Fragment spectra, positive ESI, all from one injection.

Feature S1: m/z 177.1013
Big peaks (> 40 %): m/z 177.1021 [precursor]; 98.0596 [C5H8NO+]; 80.0492 [C5H6N+]
Mid-size peaks (10–40 %): m/z 146.0604 [C9H8NO+]; 120.0806 [C8H10N+]; 118.0644 [C8H8N+]
Small peaks (≤ 10 %): m/z 164.0775; 147.0626; 136.0488; 135.0880; 135.0644; 134.0580; 133.0804; 132.0767; 131.0593 [C8H7N2+]; 119.0655; 119.0509; 117.0631; 114.0029; 107.0555; 105.0557; 99.0650; 91.0530; 81.0538
Which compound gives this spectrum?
Best ion formula, uncertain: C10H13N2O+. The call may need more than this one scan. RT 0.7 min.
Chance of each structure for C10H12N2O [M+H]+: cotinine, CN1C(=O)CCC1c1cccnc1 (0.46); other (0.54)

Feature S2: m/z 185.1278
Big peaks (> 40 %): m/z 126.0914 [C7H12NO+ from *CCCN1CCCC1=O]; 98.0602 [C5H8NO+]
Mid-size peaks (10–40 %): m/z 118.9436
Small peaks (≤ 10 %): m/z 148.9627; 143.0711; 142.0590; 117.0582; 116.9682; 100.9315; 91.0506
Identity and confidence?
Likely N-[3-(2-oxopyrrolidin-1-yl)propyl]acetamide, CC(=O)NCCCN1CCCC1=O (C9H16N2O2, [M+H]+). RT 0.7 min.
Chance of each structure for C9H16N2O2 [M+H]+: N-[3-(2-oxopyrrolidin-1-yl)propyl]acetamide, CC(=O)NCCCN1CCCC1=O (0.75); other (0.25)

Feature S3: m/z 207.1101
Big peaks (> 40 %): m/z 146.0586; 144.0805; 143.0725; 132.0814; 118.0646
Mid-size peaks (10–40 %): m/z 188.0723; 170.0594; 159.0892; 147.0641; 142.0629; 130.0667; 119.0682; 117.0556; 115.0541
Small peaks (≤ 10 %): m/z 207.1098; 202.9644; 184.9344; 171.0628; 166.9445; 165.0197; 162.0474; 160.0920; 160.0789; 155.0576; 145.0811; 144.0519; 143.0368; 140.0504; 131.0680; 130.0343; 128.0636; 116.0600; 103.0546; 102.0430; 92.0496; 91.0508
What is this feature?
The ion is C9H16N2NaO2+. Another ion of the same compound would help confirm this. RT 0.7 min.

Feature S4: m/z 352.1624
Big peaks (> 40 %): m/z 188.0704 [C11H10NO2+]; 120.0802 [C8H10N+]
Mid-size peaks (10–40 %): m/z 189.0750; 146.0586
Small peaks (≤ 10 %): m/z 331.9491; 303.1881; 297.9725; 291.9692; 289.1217; 285.9472; 247.9353; 243.9328; 205.1023; 170.0566 [C6H8N3O3+]; 169.0742; 160.0735; 159.0927; 147.0910; 147.0609; 144.0799 [C10H10N+]; 132.0793; 130.0684; 128.0808; 121.0849; 118.0605; 103.0521
What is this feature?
Likely H-phe-trp-oh, NC(Cc1ccccc1)C(=O)NC(Cc1c[nH]c2ccccc12)C(=O)O or a close isomer (C20H21N3O3, [M+H]+). Likely class: Carboxylic acids and derivatives. This scan alone may not settle the call. RT 1.9 min.
Chance of each structure for C20H21N3O3 [M+H]+: H-phe-trp-oh, NC(Cc1ccccc1)C(=O)NC(Cc1c[nH]c2ccccc12)C(=O)O (0.79); other (0.21)

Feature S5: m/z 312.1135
Big peaks (> 40 %): m/z 221.1068 [C15H13N2+]
Mid-size peaks (10–40 %): m/z 264.1501 [C17H18N3+]; 222.1143 [C15H14N2+•]; 195.0923 [C13H11N2+]
Small peaks (≤ 10 %): m/z 312.1164 [precursor]; 265.1502; 247.1298; 243.0644; 228.0487; 226.0316; 220.1104; 219.0924; 210.0321; 199.0443; 198.0372 [C12H8NS+]; 196.0780 [C10H14NOS+]; 178.0638; 174.0355; 171.0887
Identity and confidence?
Tentatively 6-piperazin-1-ylbenzo[b][1,4]benzothiazepine 11-oxide, O=S1c2ccccc2N=C(N2CCNCC2)c2ccccc21 (C17H17N3OS, [M+H]+). Likely class: Benzothiazepines. RT 1.9 min.
Chance of each structure for C17H17N3OS [M+H]+: 6-piperazin-1-ylbenzo[b][1,4]benzothiazepine 11-oxide, O=S1c2ccccc2N=C(N2CCNCC2)c2ccccc21 (0.63); other (0.37)

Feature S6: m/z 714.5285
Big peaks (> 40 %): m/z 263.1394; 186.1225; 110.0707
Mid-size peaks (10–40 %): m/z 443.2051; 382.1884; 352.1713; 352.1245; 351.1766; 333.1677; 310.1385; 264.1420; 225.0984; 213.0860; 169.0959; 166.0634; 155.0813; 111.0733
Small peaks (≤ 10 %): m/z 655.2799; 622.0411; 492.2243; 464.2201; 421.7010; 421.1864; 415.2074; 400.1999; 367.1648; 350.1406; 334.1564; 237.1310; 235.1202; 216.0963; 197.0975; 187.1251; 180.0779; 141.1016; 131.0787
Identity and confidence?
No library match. No confident formula. Low-mass fragments fit 155.0813 C7H11N2O2+, 110.0707 C5H8N3+. RT 2.0 min.

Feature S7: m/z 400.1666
Big peaks (> 40 %): m/z 221.1063 [C15H13N2+]
Mid-size peaks (10–40 %): m/z 352.2025 [C21H26N3O2+]; 247.1236; 222.1096; 115.9611
Small peaks (≤ 10 %): m/z 395.9673; 373.9631; 362.1910; 353.2103; 352.9987; 351.9556; 341.2300; 339.2180; 338.2139; 337.2097; 333.9460; 322.2049; 311.9471; 309.9529; 295.0955; 274.9316; 271.9326; 271.0714; 269.0742 [C15H13N2OS+]; 250.9156; 248.1261; 247.9274; 229.9251; 206.0813; 204.9729; 158.1203; 151.9819; 144.9892; 133.9687; 113.9617; 98.9619
What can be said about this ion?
Likely Quetiapine Sulfoxide, [O-][S+]1c2ccccc2N=C(N2CCN(CCOCCO)CC2)c2ccccc21 (C21H25N3O3S, [M+H]+). Likely class: Benzothiazepines. This scan alone may not settle the call. RT 2.0 min.
Chance of each structure for C21H25N3O3S [M+H]+: Quetiapine Sulfoxide, [O-][S+]1c2ccccc2N=C(N2CCN(CCOCCO)CC2)c2ccccc21 (0.73); [O-][N+]1(CCOCCO)CCN(C2=Nc3ccccc3Sc3ccccc32)CC1 (0.06); other (0.21)

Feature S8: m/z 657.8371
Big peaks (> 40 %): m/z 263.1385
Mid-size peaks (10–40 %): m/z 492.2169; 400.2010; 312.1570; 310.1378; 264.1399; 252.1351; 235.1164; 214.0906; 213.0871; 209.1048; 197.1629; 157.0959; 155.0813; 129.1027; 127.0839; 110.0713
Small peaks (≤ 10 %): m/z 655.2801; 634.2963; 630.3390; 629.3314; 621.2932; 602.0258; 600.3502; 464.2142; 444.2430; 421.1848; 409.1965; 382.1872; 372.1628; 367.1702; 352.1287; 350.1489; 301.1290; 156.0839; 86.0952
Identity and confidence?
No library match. No confident formula. Low-mass fragments fit 155.0813 C7H11N2O2+, 110.0713 C5H8N3+. RT 2.2 min.

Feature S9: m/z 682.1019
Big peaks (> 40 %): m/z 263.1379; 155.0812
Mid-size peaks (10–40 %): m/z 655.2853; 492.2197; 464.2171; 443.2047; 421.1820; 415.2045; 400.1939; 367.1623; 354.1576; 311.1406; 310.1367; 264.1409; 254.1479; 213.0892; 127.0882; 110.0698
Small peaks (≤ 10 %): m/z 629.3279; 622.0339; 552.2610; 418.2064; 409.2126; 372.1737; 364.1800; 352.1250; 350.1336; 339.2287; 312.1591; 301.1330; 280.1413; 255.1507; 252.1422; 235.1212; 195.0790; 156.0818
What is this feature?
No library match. No confident formula. Low-mass fragments fit 155.0812 C7H11N2O2+. RT 2.3 min.

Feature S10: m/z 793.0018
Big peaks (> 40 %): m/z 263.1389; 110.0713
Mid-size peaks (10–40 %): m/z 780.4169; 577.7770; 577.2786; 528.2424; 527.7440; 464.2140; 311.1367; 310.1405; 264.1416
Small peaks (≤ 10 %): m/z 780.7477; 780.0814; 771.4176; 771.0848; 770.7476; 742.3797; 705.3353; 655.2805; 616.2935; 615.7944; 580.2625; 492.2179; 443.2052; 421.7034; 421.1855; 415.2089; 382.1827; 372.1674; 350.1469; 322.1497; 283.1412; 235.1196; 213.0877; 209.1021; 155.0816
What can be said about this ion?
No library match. No confident formula. Low-mass fragments fit 155.0816 C7H11N2O2+, 110.0713 C5H8N3+. RT 2.3 min.

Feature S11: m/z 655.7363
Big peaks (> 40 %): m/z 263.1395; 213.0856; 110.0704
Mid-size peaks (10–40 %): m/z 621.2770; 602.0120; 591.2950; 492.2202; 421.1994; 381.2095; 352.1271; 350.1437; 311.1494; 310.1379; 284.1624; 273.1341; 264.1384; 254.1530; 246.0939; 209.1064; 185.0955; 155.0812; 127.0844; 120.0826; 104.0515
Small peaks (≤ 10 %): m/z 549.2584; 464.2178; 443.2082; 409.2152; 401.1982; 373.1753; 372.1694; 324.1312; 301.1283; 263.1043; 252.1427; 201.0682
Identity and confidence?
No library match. No confident formula. Low-mass fragments fit 155.0812 C7H11N2O2+, 110.0704 C5H8N3+. RT 2.3 min.

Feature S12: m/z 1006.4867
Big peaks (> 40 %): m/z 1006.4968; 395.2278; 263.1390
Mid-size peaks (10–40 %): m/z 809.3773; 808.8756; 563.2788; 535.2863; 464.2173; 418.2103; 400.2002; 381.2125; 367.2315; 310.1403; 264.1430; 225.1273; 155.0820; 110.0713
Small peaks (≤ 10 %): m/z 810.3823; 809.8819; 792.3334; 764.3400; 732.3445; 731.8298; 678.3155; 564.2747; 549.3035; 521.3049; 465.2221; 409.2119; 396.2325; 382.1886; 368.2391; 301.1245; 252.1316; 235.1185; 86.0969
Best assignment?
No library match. No confident formula. Low-mass fragments fit 110.0713 C5H8N3+, 86.0969 C5H12N+. RT 2.8 min.

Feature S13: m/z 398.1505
Big peaks (> 40 %): m/z 253.0790 [C15H13N2S+]
Mid-size peaks (10–40 %): m/z 279.0946 [C17H15N2S+]; 254.0824; 221.1072 [C15H13N2+]; 210.0365 [C13H8NS+ from *C1=Nc2ccccc2Sc2ccccc21]
Small peaks (≤ 10 %): m/z 398.1535 [precursor]; 339.2201; 281.0928; 280.0990; 255.0774; 248.1254; 247.9335; 247.1224 [C17H15N2+]; 222.1102; 219.0914; 212.0464; 211.0389; 172.0959 [C8H14NO3+]; 146.0818; 133.9704; 115.9591
Which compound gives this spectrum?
Likely O=C(O)COCCN1CCN(C2=Nc3ccccc3Sc3ccccc32)CC1 (C21H23N3O3S, [M+H]+). Likely class: Benzothiazepines. RT 2.9 min.
Chance of each structure for C21H23N3O3S [M+H]+: O=C(O)COCCN1CCN(C2=Nc3ccccc3Sc3ccccc32)CC1 (0.73); other (0.27)

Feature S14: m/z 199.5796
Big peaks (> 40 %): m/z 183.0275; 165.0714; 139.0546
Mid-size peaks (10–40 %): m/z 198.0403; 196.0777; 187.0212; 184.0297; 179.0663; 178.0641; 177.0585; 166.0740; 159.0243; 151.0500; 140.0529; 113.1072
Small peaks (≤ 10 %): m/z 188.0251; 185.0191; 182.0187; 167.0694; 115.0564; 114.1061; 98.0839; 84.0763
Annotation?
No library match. No confident formula. RT 2.9 min.

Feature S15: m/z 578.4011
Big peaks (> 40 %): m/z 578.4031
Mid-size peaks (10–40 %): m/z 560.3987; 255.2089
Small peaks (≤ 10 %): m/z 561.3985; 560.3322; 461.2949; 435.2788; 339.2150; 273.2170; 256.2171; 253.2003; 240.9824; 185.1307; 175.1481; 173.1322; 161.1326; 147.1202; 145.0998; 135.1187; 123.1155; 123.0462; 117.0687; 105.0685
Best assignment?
The ion is C33H56NO7+. This scan alone may not settle the call. RT 3.2 min.

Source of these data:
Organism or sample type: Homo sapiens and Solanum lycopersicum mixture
Instrument: maXis
Extract: 70/30 methanol/water, SPE Oasis HLB
Serum percent: 100
Material: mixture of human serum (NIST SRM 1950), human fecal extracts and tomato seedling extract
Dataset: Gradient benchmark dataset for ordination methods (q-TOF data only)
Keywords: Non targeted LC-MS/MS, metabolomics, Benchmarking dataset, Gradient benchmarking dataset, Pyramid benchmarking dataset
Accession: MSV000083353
